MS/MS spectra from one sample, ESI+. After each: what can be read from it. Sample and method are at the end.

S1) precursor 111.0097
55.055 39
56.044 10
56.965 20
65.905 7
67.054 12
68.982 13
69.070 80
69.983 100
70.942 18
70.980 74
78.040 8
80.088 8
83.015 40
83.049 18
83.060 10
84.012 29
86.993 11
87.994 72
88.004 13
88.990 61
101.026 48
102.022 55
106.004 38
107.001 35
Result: Precursor loses CO to 83.015. The spectrum may be mixed. RT = 130 s CE 40.

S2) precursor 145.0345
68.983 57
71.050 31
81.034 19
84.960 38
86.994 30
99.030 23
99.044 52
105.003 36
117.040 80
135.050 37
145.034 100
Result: Precursor loses CO to 117.040. The spectrum may be mixed. RT = 128 s CE 40.

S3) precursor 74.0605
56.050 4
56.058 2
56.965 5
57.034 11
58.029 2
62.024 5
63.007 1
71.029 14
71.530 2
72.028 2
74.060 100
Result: C3H8NO+; most likely C3H7NO as [M+H]+. No structure assigned. The spectrum may be mixed. RT = 126 s CE 40.

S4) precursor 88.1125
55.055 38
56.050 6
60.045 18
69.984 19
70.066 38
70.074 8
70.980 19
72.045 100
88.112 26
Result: Unassigned. The spectrum may be mixed. RT = 126 s CE 40.

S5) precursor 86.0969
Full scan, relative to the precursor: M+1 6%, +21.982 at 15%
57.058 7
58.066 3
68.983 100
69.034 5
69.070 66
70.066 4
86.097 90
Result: The ion is C5H12N+. RT = 125 s CE 40.

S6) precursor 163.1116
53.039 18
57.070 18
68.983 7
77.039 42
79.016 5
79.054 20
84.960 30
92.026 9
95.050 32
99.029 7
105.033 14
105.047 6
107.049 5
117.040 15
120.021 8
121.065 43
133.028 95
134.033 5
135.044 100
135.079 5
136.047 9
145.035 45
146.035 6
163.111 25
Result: Tentative composition C11H15O+. The spectrum may be mixed. RT = 128 s CE 40.

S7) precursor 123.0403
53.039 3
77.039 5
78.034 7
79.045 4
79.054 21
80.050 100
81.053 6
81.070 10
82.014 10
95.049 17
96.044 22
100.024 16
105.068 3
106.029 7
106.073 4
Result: No annotation. The spectrum may be mixed. RT = 130 s CE 40.

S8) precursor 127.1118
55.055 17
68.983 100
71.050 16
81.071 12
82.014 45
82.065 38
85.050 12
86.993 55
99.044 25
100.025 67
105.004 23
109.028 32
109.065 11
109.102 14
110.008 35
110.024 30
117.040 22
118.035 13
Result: Tentative composition C8H15O+. Another ion of the same compound would help confirm this. Much of the strong signal is not assigned to this ion. The spectrum may be mixed. RT = 128 s CE 40.

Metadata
Organism: Homo sapiens
Mass spectrometer: Thermo Q Exactive HF-X Orbitrap
Genotype: non-targeting control shRNA
Material: gastric cancer cells
Method: positive ion mode
Strain: SNU-668 Erastin-resistant
Sample metadata: sample source: NC6; treatment: Control
Title: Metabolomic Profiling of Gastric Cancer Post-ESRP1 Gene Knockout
